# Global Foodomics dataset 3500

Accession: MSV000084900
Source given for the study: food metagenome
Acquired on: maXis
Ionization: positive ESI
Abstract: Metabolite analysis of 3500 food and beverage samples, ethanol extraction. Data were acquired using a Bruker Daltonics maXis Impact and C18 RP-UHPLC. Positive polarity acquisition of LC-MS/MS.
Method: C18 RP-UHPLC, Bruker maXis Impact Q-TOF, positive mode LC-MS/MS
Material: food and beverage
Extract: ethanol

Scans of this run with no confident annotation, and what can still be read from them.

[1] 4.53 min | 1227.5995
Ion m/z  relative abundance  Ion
85.0294  7  C4H5O2+
115.0763  6  C6H11O2+
127.0396  12  C6H7O3+
145.0503  51  C6H9O4+
163.0609  66  C6H11O5+
164.0643  5
167.1076  9  C10H15O2+
255.2116  35  C19H27+
256.2153  7
273.2220  100  C19H29O+
274.2259  19
289.0927  8  C12H17O8+
325.1138  65  C12H21O10+
326.1170  8
399.3265  17  C27H43O2+
400.3297  5
417.3371  88  C27H45O3+
418.3408  27
419.3437  4
435.2755  41  C25H39O6+
436.2790  10
487.1667  5  C18H31O15+
579.3897  78
580.3926  28
581.3961  6
741.4420  31
742.4445  14
1227.6002  51  C57H95O28+ (precursor)
Call: [M+H-H2O]+ of C57H96O29; a weak lead is CC(CCC1(O)OC2CC3C4CCC5CC(OC6OC(CO)C(OC7OC(CO)C(O)C(OC8OC(CO)C(O)C(O)C8O)C7OC7OC(CO)C(O)C(O)C7O)C(O)C6O)CCC5(C)C4CCC3(C)C2C1C)COC1OC(CO)C(O)C(O)C1O or something close to it. Likely class: Steroids and steroid derivatives. Estimated probability 0.52.

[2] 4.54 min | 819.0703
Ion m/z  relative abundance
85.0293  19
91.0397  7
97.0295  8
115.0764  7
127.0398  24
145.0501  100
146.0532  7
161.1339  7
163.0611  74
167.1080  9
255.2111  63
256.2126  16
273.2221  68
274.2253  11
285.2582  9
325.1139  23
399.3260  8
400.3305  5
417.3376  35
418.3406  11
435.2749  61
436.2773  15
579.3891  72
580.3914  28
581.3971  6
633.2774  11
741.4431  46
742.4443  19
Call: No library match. No formula scored well. Fragments with one fitting formula: 167.1080 C10H15O2+, 161.1339 C12H17+, 127.0398 C6H7O3+, 115.0764 C6H11O2+, 97.0295 C5H5O2+, 91.0397 C3H7O3+, 85.0293 C4H5O2+.

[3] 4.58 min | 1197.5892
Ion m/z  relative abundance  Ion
85.0298  4  C4H5O2+
115.0393  9  C5H7O3+
115.0760  5  C6H11O2+
127.0398  9  C6H7O3+
133.0501  14  C5H9O4+
145.0500  31  C6H9O4+
163.0607  42  C6H11O5+
167.1071  10  C10H15O2+
241.0707  6  C11H13O6+
255.2117  43  C19H27+
256.2148  8
259.0812  10
273.2220  100  C19H29O+
274.2256  21
295.1031  29  C11H19O9+
325.1133  29  C12H21O10+
399.3258  17  C27H43O2+
400.3309  5
417.2669  4  C25H37O5+
417.3373  81  C27H45O3+
418.3395  23
435.2745  32  C25H39O6+
436.2771  8
579.3890  40
580.3928  15
741.4423  13  C39H65O13+
742.4446  6
1197.5885  45  C56H93O27+ (precursor)
Call: [M+H]+ of C56H92O27; a weak lead is CC1CCC2(OC1)OC1CC3C4CCC5CC(OC6OC(CO)C(OC7OC(CO)C(O)C(OC8OC(CO)C(O)C(OC9OCC(O)C(O)C9O)C8O)C7OC7OC(CO)C(O)C(O)C7O)C(O)C6O)CCC5(C)C4CCC3(C)C1C2C or something close to it. Estimated probability 0.52.

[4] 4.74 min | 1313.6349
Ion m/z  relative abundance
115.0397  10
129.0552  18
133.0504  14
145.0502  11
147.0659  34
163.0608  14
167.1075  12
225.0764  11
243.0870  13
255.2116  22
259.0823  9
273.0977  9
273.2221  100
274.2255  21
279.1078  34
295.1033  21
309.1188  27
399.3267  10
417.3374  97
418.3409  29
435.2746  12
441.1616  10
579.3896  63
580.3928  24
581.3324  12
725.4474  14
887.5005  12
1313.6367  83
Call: Ion C61H99O30+, likely [M+H]+ of C61H98O30; structure open. The selected precursor is its M+2 isotope peak. Estimated probability 0.80.

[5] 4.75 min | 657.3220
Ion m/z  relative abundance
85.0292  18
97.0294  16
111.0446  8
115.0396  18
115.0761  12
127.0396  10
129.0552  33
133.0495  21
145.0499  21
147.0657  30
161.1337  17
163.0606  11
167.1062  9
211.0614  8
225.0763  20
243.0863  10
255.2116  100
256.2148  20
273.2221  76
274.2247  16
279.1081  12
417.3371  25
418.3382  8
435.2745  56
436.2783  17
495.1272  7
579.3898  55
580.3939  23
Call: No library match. No formula scored well. Fragments with one fitting formula: 161.1337 C12H17+, 129.0552 C6H9O3+, 115.0761 C6H11O2+, 115.0396 C5H7O3+, 111.0446 C6H7O2+, 97.0294 C5H5O2+, 85.0292 C4H5O2+.

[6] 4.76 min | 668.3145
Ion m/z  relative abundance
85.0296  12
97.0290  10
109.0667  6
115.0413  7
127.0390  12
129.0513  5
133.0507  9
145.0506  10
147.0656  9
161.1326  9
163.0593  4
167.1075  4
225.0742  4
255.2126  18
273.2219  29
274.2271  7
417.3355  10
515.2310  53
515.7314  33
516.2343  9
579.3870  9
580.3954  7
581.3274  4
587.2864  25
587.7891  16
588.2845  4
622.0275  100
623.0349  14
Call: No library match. No formula scored well. Fragments with one fitting formula: 161.1326 C12H17+, 97.0290 C5H5O2+, 85.0296 C4H5O2+.

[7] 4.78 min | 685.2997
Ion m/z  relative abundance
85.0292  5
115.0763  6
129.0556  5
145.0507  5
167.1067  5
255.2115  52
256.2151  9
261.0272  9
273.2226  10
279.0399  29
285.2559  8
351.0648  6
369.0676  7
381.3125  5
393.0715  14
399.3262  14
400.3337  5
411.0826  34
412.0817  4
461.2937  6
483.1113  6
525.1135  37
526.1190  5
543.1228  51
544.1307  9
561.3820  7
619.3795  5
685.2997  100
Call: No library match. No formula scored well. Fragments with one fitting formula: 129.0556 C6H9O3+, 115.0763 C6H11O2+, 85.0292 C4H5O2+.

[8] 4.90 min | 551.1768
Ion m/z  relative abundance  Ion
119.0501  6  C8H7O+
147.0437  9
175.0400  33  C10H7O3+
176.0381  3
179.0714  3
183.0648  10
207.0653  100  C11H11O4+
208.0705  14
317.0661  17  C16H13O7+
351.1082  6  C17H19O8+
369.1186  9  C17H21O9+
441.0862  3
Call: Ion C26H31O13+, likely [M+H]+ of C26H30O13; structure open. Estimated probability 0.85.

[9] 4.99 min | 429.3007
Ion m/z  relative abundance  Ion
105.0711  4  C8H9+
133.1011  4  C10H13+
135.1162  5
145.1022  6  C11H13+
147.1180  17  C11H15+
159.1187  10
161.1337  100  C12H17+
162.1389  11
173.1336  7  C13H17+
199.1503  4
255.2121  55  C19H27+
256.2150  15
273.2220  100  C19H29O+
274.2259  21
Call: Best ion formula, uncertain: C27H41O4+. Estimated probability 0.88.

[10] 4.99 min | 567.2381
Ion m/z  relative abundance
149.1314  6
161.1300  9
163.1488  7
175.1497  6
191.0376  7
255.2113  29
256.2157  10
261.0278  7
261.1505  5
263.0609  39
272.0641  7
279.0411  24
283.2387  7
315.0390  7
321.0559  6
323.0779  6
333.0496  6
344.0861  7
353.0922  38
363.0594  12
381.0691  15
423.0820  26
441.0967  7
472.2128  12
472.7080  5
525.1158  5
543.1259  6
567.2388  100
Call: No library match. No formula scored well. Fragments with one fitting formula: 163.1488 C12H19+.

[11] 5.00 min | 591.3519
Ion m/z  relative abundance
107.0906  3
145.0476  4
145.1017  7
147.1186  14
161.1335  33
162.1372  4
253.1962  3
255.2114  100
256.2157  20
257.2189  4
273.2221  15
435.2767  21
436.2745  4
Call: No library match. No formula scored well. Fragments with one fitting formula: 161.1335 C12H17+, 145.1017 C11H13+.

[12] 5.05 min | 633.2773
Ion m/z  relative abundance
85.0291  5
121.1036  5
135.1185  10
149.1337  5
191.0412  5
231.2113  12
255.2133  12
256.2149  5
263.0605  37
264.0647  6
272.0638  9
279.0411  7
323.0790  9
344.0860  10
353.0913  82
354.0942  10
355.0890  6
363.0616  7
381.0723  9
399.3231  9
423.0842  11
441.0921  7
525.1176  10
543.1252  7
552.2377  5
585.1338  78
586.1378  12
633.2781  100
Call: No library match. No formula scored well. Fragments with one fitting formula: 149.1337 C11H17+, 85.0291 C4H5O2+.

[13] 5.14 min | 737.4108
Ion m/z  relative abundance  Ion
85.0290  10  C4H5O2+
97.0298  8  C5H5O2+
97.0664  4
109.0299  4  C6H5O2+
109.0656  7  C7H9O+
115.0774  4
127.0400  10  C6H7O3+
145.0491  36
163.0625  5
167.1077  15  C10H15O2+
168.1101  4
181.1232  3
255.2124  5  C19H27+
269.1910  80  C19H25O+
270.1939  17
271.2041  9
299.2375  14  C21H31O+
300.2425  5
413.3062  100  C27H41O3+
414.3117  36
415.3160  9
435.2630  4
539.3400  7  C33H47O6+
540.3365  4
575.3563  13
737.4062  7  C39H61O13+ (precursor)
Call: Best ion formula, uncertain: C39H61O13+. This scan alone may not settle the call. Estimated probability 0.57.

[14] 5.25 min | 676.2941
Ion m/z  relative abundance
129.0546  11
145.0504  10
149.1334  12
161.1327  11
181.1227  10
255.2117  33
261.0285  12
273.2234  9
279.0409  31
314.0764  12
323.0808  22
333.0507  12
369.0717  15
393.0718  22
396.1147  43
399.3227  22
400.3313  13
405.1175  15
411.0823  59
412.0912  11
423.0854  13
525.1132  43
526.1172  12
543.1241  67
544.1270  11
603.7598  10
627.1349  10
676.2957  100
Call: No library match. No formula scored well. Fragments with one fitting formula: 161.1327 C12H17+, 149.1334 C11H17+.

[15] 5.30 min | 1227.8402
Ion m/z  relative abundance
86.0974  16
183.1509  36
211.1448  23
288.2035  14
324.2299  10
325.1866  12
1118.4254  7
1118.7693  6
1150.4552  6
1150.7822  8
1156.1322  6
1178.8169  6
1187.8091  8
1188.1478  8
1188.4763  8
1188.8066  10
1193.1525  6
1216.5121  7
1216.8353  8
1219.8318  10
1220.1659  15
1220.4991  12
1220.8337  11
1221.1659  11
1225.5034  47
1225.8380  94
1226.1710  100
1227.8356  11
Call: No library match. No formula scored well. Fragments with one fitting formula: 86.0974 C5H12N+. Commonly read as 86.0974 (leucine or isoleucine immonium), though other structures fit.

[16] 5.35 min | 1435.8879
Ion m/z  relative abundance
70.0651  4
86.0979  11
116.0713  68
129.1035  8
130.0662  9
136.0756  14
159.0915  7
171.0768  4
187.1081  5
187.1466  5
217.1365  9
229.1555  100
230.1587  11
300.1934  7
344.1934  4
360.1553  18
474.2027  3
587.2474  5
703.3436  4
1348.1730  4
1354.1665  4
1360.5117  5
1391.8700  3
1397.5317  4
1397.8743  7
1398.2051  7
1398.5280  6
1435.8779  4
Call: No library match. No formula scored well. Fragments with one fitting formula: 130.0662 C9H8N+, 129.1035 C6H13N2O+, 116.0713 C5H10NO2+.

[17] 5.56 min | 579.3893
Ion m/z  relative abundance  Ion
115.0762  5  C6H11O2+
147.1181  3
161.1331  25  C12H17+
167.1064  3
255.2114  27  C19H27+
256.2146  6
273.2220  100  C19H29O+
274.2256  23
417.3373  16  C27H45O3+
418.3406  6
579.3895  6  C33H55O8+ (precursor)
Call: [M+H]+ of C33H54O8; probably Timosaponin a1, CC1CCC2(OC1)OC1CC3C4CCC5CC(OC6OC(CO)C(O)C(O)C6O)CCC5(C)C4CCC3(C)C1C2C or a near isomer. Estimated probability 0.72.
Possible structures (probability): Timosaponin a1, CC1CCC2(OC1)OC1CC3C4CCC5CC(OC6OC(CO)C(O)C(O)C6O)CCC5(C)C4CCC3(C)C1C2C as [M+H]+ (20%) | Asparagoside B, CC(CCC1(O)OC2CC3C4CCC5CC(O)CCC5(C)C4CCC3(C)C2C1C)COC1OC(CO)C(O)C(O)C1O as [M+H-H2O]+ (7%) | other (73%)

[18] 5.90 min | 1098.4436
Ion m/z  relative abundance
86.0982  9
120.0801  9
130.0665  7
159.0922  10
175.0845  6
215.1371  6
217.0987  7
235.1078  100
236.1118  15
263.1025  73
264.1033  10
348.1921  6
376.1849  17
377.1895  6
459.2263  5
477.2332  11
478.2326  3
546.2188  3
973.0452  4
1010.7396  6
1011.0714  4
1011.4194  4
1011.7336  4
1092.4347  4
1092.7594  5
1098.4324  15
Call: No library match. No formula scored well. Fragments with one fitting formula: 159.0922 C10H11N2+, 130.0665 C9H8N+.

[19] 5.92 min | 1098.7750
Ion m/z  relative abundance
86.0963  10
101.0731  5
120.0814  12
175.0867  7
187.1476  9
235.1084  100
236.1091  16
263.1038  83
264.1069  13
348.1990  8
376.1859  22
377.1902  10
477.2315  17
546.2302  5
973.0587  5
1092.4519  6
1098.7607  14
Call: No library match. No formula scored well. Fragments with one fitting formula: 120.0814 C8H10N+, 86.0963 C5H12N+.
